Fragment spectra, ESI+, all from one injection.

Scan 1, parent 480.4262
83.086 (45) C6H11+
85.102 (210) C6H13+
89.060 (999)
90.064 (50)
97.102 (49) C7H13+
99.117 (28)
107.070 (29)
111.119 (29)
133.086 (564)
134.090 (46)
151.097 (40)
177.112 (106)
195.123 (38)
239.149 (195) C10H23O6+
313.309 (30)
447.348 (35)
463.400 (190) C26H55O6+
464.403 (77)
Result: Tentatively 2-[2-[2-[2-(2-hexadecoxyethoxy)ethoxy]ethoxy]ethoxy]ethanol, CCCCCCCCCCCCCCCCOCCOCCOCCOCCOCCO or a related isomer (C26H54O6, [M+NH4]+). tR 6.0 min.
Structure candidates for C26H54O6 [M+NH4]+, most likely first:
2-[2-[2-[2-(2-hexadecoxyethoxy)ethoxy]ethoxy]ethoxy]ethanol, CCCCCCCCCCCCCCCCOCCOCCOCCOCCOCCO (57%)
not listed (43%)

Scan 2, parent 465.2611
81.070 (100) C6H9+
83.086 (190) C6H11+
93.070 (56) C7H9+
95.086 (81) C7H11+
97.102 (167) C7H13+
98.985 (288) H4O4P+
107.086 (54) C8H11+
111.117 (56) C8H15+
121.101 (86) C9H13+
135.117 (66) C10H15+
155.010 (671) C3H8O5P+
237.221 (90) C16H29O+
311.258 (999) C19H35O3+
312.261 (257)
335.258 (102) C21H35O3+
336.260 (60)
447.251 (150) C22H40O7P+
448.254 (53)
Result: Ion formula probably C22H42O8P+. tR 5.2 min.

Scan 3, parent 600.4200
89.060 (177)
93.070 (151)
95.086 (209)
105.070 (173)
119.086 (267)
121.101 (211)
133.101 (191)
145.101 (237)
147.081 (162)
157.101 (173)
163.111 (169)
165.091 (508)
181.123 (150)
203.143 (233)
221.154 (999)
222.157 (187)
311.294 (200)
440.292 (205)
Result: Fragments with one fitting formula: 157.101 C12H13+, 145.101 C11H13+, 133.101 C10H13+, 121.101 C9H13+, 119.086 C9H11+, 105.070 C8H9+, 95.086 C7H11+, 93.070 C7H9+, 89.060 C4H9O2+. No formula scored well. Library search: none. tR 6.0 min.

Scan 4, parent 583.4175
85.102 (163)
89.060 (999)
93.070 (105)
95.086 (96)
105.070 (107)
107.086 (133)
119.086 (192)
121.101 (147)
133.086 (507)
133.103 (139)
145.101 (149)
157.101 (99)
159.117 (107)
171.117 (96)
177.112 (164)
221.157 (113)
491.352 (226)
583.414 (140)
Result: Fragments with one fitting formula: 171.117 C13H15+, 159.117 C12H15+, 157.101 C12H13+, 145.101 C11H13+, 133.086 C6H13O3+, 121.101 C9H13+, 119.086 C9H11+, 107.086 C8H11+, 105.070 C8H9+, 95.086 C7H11+, 93.070 C7H9+, 89.060 C4H9O2+, 85.102 C6H13+. No formula scored well. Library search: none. tR 5.5 min.

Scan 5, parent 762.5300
79.055 (87) C6H7+
81.070 (249) C6H9+
83.086 (139) C6H11+
85.102 (161) C6H13+
89.060 (373)
93.070 (131) C7H9+
95.086 (247) C7H11+
97.102 (127) C7H13+
107.086 (101) C8H11+
109.102 (145) C8H13+
121.101 (114) C9H13+
133.086 (182)
184.073 (324) C5H15NO4P+
421.233 (165)
572.475 (179)
573.487 (999)
574.491 (430)
575.503 (331)
Result: Ion formula probably C40H77NO10P+. A better scan would help confirm this. tR 5.3 min.

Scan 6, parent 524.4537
81.071 (98) C6H9+
83.087 (56)
85.102 (214) C6H13+
87.045 (951) C4H7O2+
89.060 (999)
95.086 (98) C7H11+
97.101 (72) C7H13+
103.039 (168) C4H7O3+
107.086 (79) C8H11+
109.101 (74) C8H13+
131.072 (55)
133.086 (551)
177.112 (238)
283.175 (217) C12H27O7+
285.283 (72)
479.395 (277) C26H55O7+
480.398 (81)
524.454 (269) precursor
Result: Likely formula C28H58O7 ([M+NH4]+, ion C28H62NO7+). tR 5.8 min.
Structure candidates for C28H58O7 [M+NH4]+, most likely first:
CCCCCCCCCCCCCCCCOCCOCCOCCOCCOCCOCCO (50%)
not listed (50%)

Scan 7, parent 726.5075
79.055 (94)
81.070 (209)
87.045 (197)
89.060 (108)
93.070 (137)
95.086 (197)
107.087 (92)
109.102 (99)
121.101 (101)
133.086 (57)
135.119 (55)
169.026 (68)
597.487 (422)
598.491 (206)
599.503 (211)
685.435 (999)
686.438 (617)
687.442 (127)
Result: Ion formula probably C40H73NO8P+. tR 5.9 min.

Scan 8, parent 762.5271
79.055 (107) C6H7+
81.070 (221) C6H9+
83.086 (148) C6H11+
85.102 (85) C6H13+
93.070 (139) C7H9+
95.086 (259) C7H11+
97.102 (89) C7H13+
107.086 (92) C8H11+
109.102 (145) C8H13+
121.101 (115) C9H13+
137.060 (63) C8H9O2+
184.073 (367) C5H15NO4P+
185.077 (98)
277.179 (68)
572.474 (186)
573.487 (999)
574.490 (467)
575.501 (369)
Result: Ion formula probably C40H77NO10P+. Likely class: Glycerophospholipids. tR 5.4 min.

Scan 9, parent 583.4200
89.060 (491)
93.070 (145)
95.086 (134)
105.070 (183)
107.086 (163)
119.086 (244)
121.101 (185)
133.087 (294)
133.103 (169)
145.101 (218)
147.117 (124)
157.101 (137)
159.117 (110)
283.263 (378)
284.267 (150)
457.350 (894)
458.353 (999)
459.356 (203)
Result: Fragments with one fitting formula: 159.117 C12H15+, 157.101 C12H13+, 147.117 C11H15+, 145.101 C11H13+, 121.101 C9H13+, 119.086 C9H11+, 107.086 C8H11+, 105.070 C8H9+, 95.086 C7H11+, 93.070 C7H9+, 89.060 C4H9O2+. No formula scored well. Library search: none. tR 5.8 min.

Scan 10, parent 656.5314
83.087 (46)
85.102 (186) C6H13+
87.045 (573) C4H7O2+
89.060 (999)
95.087 (52)
97.103 (83)
103.041 (58)
111.118 (50)
117.093 (76)
131.072 (46)
133.086 (676)
177.112 (244)
221.141 (48)
285.283 (57)
415.262 (63)
447.355 (49)
611.474 (89) C32H67O10+
656.531 (315) precursor
Result: Tentatively CCCCCCCCCCCCCCCCOCCOCCOCCOCCOCCOCCOCCOCCOCCO or a related isomer (C34H70O10, [M+NH4]+). tR 5.8 min.
Structure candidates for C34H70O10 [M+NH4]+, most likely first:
CCCCCCCCCCCCCCCCOCCOCCOCCOCCOCCOCCOCCOCCOCCO (64%)
not listed (36%)

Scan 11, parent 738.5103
79.055 (188) C6H7+
81.070 (560) C6H9+
83.086 (206) C6H11+
93.070 (278) C7H9+
95.086 (526) C7H11+
97.102 (158) C7H13+
107.086 (151) C8H11+
109.101 (250) C8H13+
121.101 (210) C9H13+
123.117 (171) C9H15+
135.117 (149) C10H15+
549.487 (452) C35H65O4+
550.491 (218)
551.503 (195) C35H67O4+
597.487 (999)
598.491 (476)
599.502 (706)
738.505 (636) precursor
Result: Ion formula probably C41H73NO8P+. A better scan would help confirm this. tR 5.5 min.

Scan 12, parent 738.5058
79.055 (341) C6H7+
81.070 (748) C6H9+
83.086 (254) C6H11+
93.070 (486) C7H9+
95.086 (691) C7H11+
107.086 (253) C8H11+
109.101 (320) C8H13+
120.966 (221)
121.101 (294) C9H13+
164.008 (266) C2H8NNaO4P+
281.174 (219) C16H25O4+
541.388 (291)
549.487 (487)
550.490 (243)
551.502 (270) C33H68NaO4+
597.487 (999)
598.490 (481)
599.502 (753) C37H68NaO4+
Result: Ion formula probably C39H74NNaO8P+. This ion alone may not settle the call. tR 5.6 min.

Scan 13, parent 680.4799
327.078 (143)
328.081 (29)
383.140 (372) C22H24O4P+
384.144 (93)
439.203 (633) C26H32O4P+
440.206 (207)
495.266 (999) C30H40O4P+
496.269 (364)
497.272 (37)
551.328 (486) C34H48O4P+
552.332 (203)
553.334 (29)
607.391 (539) C38H56O4P+
608.394 (271)
609.398 (36)
663.453 (319) C42H64O4P+
664.457 (200)
665.460 (32)
Result: [M+NH4]+ of C42H63O4P, probably Tris(2,4-di-tert-butylphenyl)phosphate, CC(C)(C)c1ccc(OP(=O)(Oc2ccc(C(C)(C)C)cc2C(C)(C)C)Oc2ccc(C(C)(C)C)cc2C(C)(C)C)c(C(C)(C)C)c1. tR 6.0 min.
Structure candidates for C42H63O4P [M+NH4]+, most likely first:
Tris(2,4-di-tert-butylphenyl)phosphate, CC(C)(C)c1ccc(OP(=O)(Oc2ccc(C(C)(C)C)cc2C(C)(C)C)Oc2ccc(C(C)(C)C)cc2C(C)(C)C)c(C(C)(C)C)c1 (86%)
not listed (14%)

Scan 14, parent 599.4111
81.070 (113) C6H9+
93.070 (128) C7H9+
105.070 (98) C8H9+
107.086 (99) C8H11+
119.086 (171) C9H11+
121.101 (155) C9H13+
133.102 (121) C10H13+
145.101 (120) C11H13+
147.080 (174) C10H11O+
157.101 (115) C12H13+
159.117 (97) C12H15+
165.091 (601) C10H13O2+
171.117 (104) C13H15+
203.143 (239) C14H19O+
221.153 (999) C14H21O2+
222.157 (175)
247.170 (171) C16H23O2+
599.411 (390) precursor
Result: Ion formula probably C40H55O4+. tR 5.3 min.

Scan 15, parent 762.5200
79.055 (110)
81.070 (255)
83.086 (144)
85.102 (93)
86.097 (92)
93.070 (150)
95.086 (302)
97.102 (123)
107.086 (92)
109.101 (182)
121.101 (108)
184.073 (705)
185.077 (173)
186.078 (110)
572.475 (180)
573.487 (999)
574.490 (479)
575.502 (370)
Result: Fragments with one fitting formula: 121.101 C9H13+, 109.101 C8H13+, 107.086 C8H11+, 97.102 C7H13+, 95.086 C7H11+, 93.070 C7H9+, 86.097 C5H12N+, 85.102 C6H13+, 83.086 C6H11+, 81.070 C6H9+, 79.055 C6H7+. No formula scored well. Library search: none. tR 5.5 min.

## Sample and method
Sample origin: Zea mays
Mass spectrometer: Q-Exactive
Study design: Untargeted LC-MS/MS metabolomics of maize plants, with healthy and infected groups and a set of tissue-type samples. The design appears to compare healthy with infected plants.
Method: Q-Exactive LC-MS/MS
Health: infected
Title: 3D-Maize I
MassIVE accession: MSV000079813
